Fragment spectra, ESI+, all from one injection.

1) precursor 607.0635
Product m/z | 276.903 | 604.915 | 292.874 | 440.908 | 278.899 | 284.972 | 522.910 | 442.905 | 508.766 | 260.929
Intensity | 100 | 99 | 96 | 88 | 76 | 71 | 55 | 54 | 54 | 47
Likely inorganic or metal-containing ion. Eluted at 0.4 min.

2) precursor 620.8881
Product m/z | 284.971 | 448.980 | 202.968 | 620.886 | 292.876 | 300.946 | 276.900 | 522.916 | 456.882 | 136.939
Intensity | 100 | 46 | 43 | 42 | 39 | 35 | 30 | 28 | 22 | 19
Likely inorganic or metal-containing ion. Eluted at 0.4 min.

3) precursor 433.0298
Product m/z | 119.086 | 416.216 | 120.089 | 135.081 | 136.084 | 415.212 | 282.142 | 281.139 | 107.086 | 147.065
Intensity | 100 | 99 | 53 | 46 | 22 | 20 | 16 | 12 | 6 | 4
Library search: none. Formula: undetermined. Low-mass fragments fit 135.081 C9H11O+, 119.086 C9H11+, 107.086 C8H11+. Eluted at 0.6 min.

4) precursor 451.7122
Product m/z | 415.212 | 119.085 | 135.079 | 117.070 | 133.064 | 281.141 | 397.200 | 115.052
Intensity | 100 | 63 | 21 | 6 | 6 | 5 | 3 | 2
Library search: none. Formula: undetermined. Low-mass fragments fit 119.085 C9H11+, 117.070 C9H9+. Eluted at 0.8 min.

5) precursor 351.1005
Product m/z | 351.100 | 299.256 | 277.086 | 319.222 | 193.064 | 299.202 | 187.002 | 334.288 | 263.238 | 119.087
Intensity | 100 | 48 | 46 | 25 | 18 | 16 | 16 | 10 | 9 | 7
Best ion formula, uncertain: C19H20KO4+. This ion alone may not settle the call. Eluted at 1.1 min.

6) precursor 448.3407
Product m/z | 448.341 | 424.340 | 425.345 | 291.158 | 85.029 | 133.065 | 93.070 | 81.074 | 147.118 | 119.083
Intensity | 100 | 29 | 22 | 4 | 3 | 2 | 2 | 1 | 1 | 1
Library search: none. Formula: undetermined. Low-mass fragments fit 93.070 C7H9+, 85.029 C4H5O2+. Eluted at 1.2 min.

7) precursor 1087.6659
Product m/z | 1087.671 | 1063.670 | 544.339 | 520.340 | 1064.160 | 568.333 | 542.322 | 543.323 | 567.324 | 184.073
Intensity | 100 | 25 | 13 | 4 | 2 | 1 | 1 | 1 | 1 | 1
Best ion formula, uncertain: C56H101N2O14P2+. This ion alone may not settle the call. Eluted at 1.4 min.

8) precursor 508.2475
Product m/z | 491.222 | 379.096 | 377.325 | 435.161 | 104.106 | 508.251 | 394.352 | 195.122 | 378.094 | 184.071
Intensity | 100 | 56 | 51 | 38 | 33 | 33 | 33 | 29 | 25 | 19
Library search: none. Formula: undetermined. Losses from the precursor: NH3 to 491.222. Low-mass fragments fit 104.106 C5H14NO+. Eluted at 2.2 min.

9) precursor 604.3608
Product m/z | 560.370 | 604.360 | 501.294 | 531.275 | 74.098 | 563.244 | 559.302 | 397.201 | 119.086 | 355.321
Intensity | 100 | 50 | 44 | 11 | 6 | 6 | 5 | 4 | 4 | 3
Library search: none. Ranked ion formulas (unconfirmed): C30H55NO9P+, score 0.14. Losses from the precursor: CO2 to 560.370. Eluted at 2.9 min.

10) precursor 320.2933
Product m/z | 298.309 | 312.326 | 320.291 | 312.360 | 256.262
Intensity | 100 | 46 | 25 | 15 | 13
Best ion formula, uncertain: C19H39NNaO+. Much of the strong signal is not assigned to this ion. Eluted at 3.7 min.

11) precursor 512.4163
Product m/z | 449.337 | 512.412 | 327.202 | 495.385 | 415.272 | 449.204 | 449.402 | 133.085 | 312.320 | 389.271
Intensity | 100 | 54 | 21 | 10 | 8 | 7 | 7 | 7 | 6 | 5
Best ion formula, uncertain: C26H58NO8+. Eluted at 4.0 min.

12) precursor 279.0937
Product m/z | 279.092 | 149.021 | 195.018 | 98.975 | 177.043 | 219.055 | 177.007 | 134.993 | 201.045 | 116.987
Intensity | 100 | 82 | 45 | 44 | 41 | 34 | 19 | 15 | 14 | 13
Likely calcium adduct ion: CaC10H23O4S+. Eluted at 5.5 min.

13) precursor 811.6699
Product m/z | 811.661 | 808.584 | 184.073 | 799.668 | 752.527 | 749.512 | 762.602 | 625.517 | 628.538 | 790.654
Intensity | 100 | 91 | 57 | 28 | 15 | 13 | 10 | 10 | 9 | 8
Ion formula C47H92N2O6P+; adduct and structure open. Eluted at 7.6 min.

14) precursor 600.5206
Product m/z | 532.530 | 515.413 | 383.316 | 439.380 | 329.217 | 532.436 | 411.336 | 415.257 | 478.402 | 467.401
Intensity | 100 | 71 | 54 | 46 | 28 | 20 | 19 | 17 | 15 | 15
Best ion formula, uncertain: C35H70NO6+. Eluted at 7.8 min.

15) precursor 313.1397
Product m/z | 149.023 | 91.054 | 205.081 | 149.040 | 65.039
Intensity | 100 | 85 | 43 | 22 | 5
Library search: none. Ranked ion formulas (unconfirmed): C14H21N2O6+, score 0.56. The first would be C14H20N2O6 as [M+H]+. Under C14H21N2O6+: assigned ions: 205.081 C7H13N2O5+, 149.023 C8H5O3+, 91.054 C7H7+, 65.039 C5H5+. Eluted at 8.0 min.

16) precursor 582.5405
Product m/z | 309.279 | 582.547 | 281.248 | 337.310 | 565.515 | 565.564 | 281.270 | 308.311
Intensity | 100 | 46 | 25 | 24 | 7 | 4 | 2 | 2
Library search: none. Ranked ion formulas (unconfirmed): C38H68N3O+, score 0.17. Eluted at 9.1 min.

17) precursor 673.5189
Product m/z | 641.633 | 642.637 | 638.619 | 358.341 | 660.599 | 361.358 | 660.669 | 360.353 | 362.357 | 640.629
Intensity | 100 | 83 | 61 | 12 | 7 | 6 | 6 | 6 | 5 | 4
Likely inorganic or metal-containing ion. A better scan would help confirm this. Eluted at 9.3 min.

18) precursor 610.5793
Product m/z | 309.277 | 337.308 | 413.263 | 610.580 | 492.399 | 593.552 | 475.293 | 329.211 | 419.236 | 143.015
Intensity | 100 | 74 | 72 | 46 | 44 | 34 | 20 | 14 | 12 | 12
Best ion formula, uncertain: C38H76NO4+. Eluted at 9.5 min.
Peak formulas, by exact mass: 610.580 = C38H76NO4+ (precursor) | 593.552 = C38H73O4+ loss of NH3 | 337.308 = C22H41O2+ | 309.277 = C20H37O2+

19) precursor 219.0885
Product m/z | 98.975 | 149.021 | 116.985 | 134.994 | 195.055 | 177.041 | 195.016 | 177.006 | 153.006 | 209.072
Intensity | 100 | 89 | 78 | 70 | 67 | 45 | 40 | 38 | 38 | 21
Likely metal adduct ion. Eluted at 9.6 min.

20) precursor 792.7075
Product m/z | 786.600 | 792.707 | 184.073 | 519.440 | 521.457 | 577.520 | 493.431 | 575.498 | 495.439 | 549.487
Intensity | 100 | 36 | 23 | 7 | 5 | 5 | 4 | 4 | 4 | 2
Ion formula C49H94NO6+; adduct and structure open. Much of the strong signal is not assigned to this ion. Eluted at 10.0 min.

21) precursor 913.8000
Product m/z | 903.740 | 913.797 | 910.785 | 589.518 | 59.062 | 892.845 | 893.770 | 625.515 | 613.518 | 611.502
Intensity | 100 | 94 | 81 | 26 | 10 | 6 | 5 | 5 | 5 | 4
Best ion formula, uncertain: C58H106NO6+. What was isolated is the M+1 isotope of that ion. Eluted at 10.3 min.

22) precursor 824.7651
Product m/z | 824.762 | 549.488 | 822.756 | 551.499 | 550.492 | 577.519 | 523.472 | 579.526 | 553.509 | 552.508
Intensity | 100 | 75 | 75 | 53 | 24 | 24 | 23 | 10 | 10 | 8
Best ion formula, uncertain: C51H100NO6+. Eluted at 10.4 min.

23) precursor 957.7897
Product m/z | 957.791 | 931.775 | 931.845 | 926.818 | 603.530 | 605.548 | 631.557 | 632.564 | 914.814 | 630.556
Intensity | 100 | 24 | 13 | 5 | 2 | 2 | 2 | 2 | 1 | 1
Ion formula C61H106NaO6+; adduct and structure open. This ion alone may not settle the call. Eluted at 10.7 min.

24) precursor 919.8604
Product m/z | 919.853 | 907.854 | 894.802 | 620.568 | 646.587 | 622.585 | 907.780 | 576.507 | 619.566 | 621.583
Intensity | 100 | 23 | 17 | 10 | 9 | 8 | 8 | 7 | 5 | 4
Best ion formula, uncertain: C58H112NO6+. What was isolated is the M+1 isotope of that ion. Eluted at 11.0 min.

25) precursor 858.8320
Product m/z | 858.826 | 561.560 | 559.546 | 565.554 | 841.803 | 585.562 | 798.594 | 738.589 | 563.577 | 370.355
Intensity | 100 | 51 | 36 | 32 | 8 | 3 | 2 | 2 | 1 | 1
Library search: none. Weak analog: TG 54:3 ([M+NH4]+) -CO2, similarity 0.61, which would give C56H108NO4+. Formula: undetermined. Losses from the precursor: NH3 to 841.803. Eluted at 11.3 min.

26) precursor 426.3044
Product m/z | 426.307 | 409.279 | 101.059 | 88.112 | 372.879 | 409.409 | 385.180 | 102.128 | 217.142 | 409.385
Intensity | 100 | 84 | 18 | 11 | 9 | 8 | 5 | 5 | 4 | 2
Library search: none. Ranked ion formulas (unconfirmed): C24H44NO3S+, score 0.62; C20H44NO8+, score 0.36. Under C24H44NO3S+: peaks explained: 409.279 C24H41O3S+, 101.059 C5H9O2+. Losses from the precursor: NH3 to 409.279. Eluted at 11.9 min.

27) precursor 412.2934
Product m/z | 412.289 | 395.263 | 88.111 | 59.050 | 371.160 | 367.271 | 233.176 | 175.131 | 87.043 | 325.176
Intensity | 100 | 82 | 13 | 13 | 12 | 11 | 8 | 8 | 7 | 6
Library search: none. Formula: undetermined. Losses from the precursor: CH3NO to 367.271. Low-mass fragments fit 88.111 C5H14N+, 87.043 C4H7O2+. Eluted at 13.5 min.

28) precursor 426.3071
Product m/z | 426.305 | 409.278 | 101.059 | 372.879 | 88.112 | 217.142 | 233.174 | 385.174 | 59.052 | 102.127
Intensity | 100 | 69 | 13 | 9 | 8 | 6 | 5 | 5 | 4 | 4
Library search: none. Ranked ion formulas (unconfirmed): C20H44NO8+, score 0.83. Under C20H44NO8+: peaks explained: 409.278 C20H41O8+, 233.174 C12H25O4+, 217.142 C11H21O4+, 101.059 C5H9O2+. Losses from the precursor: NH3 to 409.278. Eluted at 13.6 min.

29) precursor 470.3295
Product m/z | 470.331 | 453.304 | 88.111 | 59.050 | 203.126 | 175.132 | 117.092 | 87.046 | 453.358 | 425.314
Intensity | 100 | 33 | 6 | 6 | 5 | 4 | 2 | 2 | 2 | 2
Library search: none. Formula: undetermined. Losses from the precursor: NH3 to 453.304. Low-mass fragments fit 88.111 C5H14N+. Eluted at 15.0 min.

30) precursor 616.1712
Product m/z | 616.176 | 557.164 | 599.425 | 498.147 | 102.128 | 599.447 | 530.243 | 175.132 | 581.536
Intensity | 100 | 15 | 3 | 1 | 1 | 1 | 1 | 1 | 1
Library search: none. Ranked ion formulas (unconfirmed): C20H35NNaO19+, score 0.08. Low-mass fragments fit 102.128 C6H16N+. Eluted at 16.5 min.

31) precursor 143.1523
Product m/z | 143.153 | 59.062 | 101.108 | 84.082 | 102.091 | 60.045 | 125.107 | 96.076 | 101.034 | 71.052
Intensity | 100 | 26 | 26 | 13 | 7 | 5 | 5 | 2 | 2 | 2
Likely formula C8H18N2 ([M+H]+, ion C8H19N2+). Eluted at 17.9 min.

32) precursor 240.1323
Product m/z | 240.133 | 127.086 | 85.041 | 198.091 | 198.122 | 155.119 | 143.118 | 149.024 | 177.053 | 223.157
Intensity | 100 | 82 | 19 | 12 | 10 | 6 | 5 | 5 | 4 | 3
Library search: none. Ranked ion formulas (unconfirmed): C9H19N3NaO3+, score 0.09. Losses from the precursor: C2H2O to 198.122. Low-mass fragments fit 155.119 C8H15N2O+, 143.118 C7H15N2O+, 85.041 C3H5N2O+. Eluted at 17.9 min.

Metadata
Organism: Mus musculus
Time: 10 months
Treatment: maternal Mediterranean diet plus BPA
Material: plasma
Data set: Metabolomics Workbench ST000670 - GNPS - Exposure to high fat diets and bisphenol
